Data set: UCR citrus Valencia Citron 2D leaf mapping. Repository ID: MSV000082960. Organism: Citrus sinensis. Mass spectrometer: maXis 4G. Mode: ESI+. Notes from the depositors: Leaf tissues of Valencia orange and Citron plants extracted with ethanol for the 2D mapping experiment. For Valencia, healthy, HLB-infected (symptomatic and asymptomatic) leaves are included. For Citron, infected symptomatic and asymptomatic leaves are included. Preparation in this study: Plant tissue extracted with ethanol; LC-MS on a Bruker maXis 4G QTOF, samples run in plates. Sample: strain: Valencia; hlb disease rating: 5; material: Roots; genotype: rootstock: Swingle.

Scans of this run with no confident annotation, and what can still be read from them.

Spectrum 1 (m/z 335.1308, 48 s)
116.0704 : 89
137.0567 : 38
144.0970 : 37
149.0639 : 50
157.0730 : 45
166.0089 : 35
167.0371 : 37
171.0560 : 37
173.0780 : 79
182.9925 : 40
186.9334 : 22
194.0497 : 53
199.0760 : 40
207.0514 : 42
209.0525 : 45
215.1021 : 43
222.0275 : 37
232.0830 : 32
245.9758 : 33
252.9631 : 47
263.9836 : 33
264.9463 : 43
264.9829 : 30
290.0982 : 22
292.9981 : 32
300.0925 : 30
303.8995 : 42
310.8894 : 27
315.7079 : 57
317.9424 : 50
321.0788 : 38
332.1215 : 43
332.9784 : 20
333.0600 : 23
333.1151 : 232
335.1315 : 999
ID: Neutral losses: H2O + NH3 to 300.0925, C6H10O5 to 173.0780. Low-mass fragments fit 116.0704 C5H10NO2+.

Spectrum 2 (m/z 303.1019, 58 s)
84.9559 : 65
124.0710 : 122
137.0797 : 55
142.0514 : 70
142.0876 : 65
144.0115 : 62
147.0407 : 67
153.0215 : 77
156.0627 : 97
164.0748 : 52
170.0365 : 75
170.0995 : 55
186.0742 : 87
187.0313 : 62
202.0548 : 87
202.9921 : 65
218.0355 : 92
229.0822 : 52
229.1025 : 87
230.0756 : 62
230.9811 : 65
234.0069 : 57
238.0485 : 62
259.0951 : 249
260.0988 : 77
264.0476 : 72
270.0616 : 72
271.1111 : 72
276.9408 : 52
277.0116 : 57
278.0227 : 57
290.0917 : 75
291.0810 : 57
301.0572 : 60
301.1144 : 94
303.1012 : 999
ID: Neutral losses: C2H2O3 to 229.1025. Low-mass fragments fit 142.0876 C7H12NO2+.

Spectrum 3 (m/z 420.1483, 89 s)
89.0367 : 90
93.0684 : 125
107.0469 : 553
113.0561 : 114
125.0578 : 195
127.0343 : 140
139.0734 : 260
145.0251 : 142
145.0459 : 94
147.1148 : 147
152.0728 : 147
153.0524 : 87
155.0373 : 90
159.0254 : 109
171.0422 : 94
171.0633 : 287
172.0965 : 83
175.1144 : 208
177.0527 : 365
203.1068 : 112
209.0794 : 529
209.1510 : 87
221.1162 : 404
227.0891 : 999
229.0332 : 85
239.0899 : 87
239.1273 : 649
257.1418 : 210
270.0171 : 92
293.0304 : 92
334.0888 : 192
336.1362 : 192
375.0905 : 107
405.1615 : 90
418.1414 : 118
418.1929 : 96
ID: The ion is C17H26NO11+. This scan alone may not settle the call. (p = 0.93).
Annotated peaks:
375.0905 C15H19O11+ (loss of C2H7N)
239.1273 C13H19O4+
239.0899 C12H15O5+
229.0332 C9H9O7+
227.0891 C11H15O5+
221.1162 C13H17O3+
209.0794 C11H13O4+
203.1068 C13H15O2+
172.0965 C8H14NO3+
93.0684 C7H9+

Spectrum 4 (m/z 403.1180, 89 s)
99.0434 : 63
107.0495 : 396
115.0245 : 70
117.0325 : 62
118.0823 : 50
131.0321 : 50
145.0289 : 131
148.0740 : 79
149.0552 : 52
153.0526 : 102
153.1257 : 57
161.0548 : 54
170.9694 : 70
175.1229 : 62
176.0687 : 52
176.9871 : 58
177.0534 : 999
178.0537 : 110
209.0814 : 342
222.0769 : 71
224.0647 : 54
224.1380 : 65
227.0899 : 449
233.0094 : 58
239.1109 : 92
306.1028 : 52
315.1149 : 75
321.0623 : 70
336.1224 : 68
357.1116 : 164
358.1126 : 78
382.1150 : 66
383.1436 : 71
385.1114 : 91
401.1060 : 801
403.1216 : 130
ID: Neutral losses: CH2O2 to 357.1116.

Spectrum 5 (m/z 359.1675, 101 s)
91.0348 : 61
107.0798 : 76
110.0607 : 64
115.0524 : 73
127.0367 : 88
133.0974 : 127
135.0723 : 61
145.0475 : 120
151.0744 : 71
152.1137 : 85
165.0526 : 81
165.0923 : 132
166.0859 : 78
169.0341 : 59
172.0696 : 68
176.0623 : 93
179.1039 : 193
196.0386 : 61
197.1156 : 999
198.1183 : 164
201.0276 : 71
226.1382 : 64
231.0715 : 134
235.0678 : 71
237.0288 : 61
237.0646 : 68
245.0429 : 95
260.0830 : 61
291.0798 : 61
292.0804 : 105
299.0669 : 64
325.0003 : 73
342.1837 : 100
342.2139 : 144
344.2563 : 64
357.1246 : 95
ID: Neutral losses: C6H10O5 to 197.1156, C6H12O6 to 179.1039.

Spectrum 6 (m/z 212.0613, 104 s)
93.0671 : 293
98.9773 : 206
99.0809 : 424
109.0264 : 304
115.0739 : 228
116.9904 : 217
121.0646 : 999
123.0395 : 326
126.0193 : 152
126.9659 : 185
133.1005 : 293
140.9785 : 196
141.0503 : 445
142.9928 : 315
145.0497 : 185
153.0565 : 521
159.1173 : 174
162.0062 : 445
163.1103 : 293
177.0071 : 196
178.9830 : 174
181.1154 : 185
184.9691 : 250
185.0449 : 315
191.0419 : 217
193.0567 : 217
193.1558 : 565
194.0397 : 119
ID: Not annotated.

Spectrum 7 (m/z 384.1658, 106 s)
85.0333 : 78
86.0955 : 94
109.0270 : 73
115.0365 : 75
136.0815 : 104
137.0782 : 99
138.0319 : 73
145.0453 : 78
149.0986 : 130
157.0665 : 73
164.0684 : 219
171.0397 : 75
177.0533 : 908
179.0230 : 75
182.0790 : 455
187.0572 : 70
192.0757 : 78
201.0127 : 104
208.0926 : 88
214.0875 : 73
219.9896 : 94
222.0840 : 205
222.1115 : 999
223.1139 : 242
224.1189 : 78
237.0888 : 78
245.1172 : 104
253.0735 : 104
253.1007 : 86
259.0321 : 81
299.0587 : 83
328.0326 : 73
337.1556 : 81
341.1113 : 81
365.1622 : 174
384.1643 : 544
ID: Neutral losses: C6H10O5 to 222.1115. Low-mass fragments fit 86.0955 C5H12N+.

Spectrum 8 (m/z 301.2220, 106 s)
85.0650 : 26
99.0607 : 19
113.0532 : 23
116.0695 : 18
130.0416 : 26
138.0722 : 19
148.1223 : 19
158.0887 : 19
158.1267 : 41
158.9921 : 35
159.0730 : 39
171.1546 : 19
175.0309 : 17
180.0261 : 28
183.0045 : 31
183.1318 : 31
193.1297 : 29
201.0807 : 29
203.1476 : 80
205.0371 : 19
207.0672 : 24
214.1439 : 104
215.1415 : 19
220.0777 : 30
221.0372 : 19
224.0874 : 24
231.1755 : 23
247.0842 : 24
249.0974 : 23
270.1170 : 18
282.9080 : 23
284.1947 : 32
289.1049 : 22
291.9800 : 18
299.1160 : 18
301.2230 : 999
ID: Neutral losses: NH3 to 284.1947. Low-mass fragments fit 116.0695 C5H10NO2+.

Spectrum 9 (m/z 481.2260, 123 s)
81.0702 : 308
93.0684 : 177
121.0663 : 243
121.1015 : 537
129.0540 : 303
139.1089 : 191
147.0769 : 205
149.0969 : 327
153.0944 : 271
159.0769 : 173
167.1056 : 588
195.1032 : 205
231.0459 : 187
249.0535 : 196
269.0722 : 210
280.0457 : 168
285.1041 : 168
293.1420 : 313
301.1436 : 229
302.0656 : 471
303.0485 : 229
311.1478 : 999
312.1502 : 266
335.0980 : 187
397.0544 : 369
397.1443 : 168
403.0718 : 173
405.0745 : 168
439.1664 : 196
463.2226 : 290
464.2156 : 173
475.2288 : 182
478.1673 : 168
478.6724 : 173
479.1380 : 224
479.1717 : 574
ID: Low-mass fragments fit 149.0969 C10H13O+, 121.1015 C9H13+, 81.0702 C6H9+.

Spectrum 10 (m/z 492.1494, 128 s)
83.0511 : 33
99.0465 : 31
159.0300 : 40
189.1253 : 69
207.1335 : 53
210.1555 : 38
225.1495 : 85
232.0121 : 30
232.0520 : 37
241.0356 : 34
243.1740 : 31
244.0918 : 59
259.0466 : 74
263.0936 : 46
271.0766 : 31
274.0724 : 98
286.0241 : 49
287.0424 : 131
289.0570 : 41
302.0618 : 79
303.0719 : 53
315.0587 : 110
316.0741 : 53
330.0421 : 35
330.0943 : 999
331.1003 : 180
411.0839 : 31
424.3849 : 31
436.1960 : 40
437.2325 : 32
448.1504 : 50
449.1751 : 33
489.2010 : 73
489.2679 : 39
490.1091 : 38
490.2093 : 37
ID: Best ion formula, uncertain: C23H26NO11+. (p = 0.80).
Annotated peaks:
303.0719 C12H15O9+
289.0570 C11H13O9+
274.0724 C14H12NO5+
225.1495 C13H21O3+

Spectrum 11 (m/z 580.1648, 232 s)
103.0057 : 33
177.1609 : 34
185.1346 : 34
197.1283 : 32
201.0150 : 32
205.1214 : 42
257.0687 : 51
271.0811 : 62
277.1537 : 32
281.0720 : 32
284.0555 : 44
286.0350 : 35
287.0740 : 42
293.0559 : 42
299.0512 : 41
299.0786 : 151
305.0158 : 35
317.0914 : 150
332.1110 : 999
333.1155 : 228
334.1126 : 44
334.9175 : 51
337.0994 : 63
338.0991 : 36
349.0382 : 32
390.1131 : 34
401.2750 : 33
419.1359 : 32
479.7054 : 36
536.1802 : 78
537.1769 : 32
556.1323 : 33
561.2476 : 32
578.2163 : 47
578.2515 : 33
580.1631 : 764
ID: Formula candidates: C26H30NO14+ (89% of fragment height).

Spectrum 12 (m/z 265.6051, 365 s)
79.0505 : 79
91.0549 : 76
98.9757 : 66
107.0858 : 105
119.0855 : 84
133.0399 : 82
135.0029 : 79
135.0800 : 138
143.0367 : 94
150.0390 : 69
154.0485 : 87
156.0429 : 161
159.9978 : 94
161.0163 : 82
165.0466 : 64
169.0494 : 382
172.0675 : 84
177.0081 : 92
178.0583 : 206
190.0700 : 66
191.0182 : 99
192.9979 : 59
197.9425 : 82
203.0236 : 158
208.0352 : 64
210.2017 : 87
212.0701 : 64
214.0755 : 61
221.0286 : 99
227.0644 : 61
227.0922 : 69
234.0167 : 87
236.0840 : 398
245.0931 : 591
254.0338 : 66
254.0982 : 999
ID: Not annotated.

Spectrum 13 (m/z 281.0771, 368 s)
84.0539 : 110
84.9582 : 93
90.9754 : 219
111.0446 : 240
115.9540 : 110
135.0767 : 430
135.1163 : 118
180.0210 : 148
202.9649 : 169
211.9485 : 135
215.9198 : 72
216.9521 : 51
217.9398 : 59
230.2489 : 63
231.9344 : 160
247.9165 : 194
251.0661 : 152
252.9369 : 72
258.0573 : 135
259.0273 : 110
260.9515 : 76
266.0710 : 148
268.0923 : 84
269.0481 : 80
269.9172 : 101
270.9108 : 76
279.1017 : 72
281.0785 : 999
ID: The ion is C15H14NaO4+. This ion alone may not settle the call.

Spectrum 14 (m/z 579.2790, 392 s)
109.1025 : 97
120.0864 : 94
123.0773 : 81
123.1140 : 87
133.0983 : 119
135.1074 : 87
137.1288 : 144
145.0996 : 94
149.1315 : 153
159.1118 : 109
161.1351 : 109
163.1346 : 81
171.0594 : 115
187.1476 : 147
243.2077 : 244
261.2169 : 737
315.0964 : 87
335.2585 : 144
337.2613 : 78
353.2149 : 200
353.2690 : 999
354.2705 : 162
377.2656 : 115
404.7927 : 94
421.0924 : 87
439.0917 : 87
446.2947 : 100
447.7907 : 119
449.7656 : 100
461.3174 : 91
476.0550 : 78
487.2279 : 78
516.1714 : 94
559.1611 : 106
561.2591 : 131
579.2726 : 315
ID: Low-mass fragments fit 109.1025 C8H13+.

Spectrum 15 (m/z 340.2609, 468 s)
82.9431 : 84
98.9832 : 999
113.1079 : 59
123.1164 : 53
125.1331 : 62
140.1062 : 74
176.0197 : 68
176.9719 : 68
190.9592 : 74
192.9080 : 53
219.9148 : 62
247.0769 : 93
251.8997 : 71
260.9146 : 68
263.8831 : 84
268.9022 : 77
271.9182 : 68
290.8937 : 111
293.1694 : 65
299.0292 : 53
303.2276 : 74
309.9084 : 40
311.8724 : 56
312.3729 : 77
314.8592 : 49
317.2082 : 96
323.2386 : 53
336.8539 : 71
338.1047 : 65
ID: Best ion formula, uncertain: C16H39NO4P+. This ion alone may not settle the call. (p = 0.72).
Annotated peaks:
125.1331 C9H17+
123.1164 C9H15+
98.9832 H4O4P+

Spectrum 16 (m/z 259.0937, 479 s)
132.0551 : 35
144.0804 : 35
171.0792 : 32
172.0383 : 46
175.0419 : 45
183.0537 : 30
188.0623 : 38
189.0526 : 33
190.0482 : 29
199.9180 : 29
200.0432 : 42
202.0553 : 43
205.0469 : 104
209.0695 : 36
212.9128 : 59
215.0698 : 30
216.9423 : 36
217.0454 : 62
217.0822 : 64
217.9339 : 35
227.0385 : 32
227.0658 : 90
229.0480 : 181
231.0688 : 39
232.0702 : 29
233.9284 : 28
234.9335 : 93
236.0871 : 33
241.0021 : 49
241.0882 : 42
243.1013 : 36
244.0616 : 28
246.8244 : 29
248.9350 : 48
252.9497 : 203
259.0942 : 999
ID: Neutral losses: CH4O to 227.0658, C2H2O to 217.0822, C3H6 to 217.0454.

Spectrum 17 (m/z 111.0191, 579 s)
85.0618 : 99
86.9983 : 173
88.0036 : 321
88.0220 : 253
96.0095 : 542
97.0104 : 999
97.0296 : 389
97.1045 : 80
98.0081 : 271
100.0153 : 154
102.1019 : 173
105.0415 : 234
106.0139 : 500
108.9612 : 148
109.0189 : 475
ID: Not annotated.

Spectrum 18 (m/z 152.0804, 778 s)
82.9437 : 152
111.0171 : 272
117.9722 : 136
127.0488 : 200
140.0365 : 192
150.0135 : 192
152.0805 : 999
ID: Best ion formula, uncertain: C7H10N3O+. This scan alone may not settle the call.
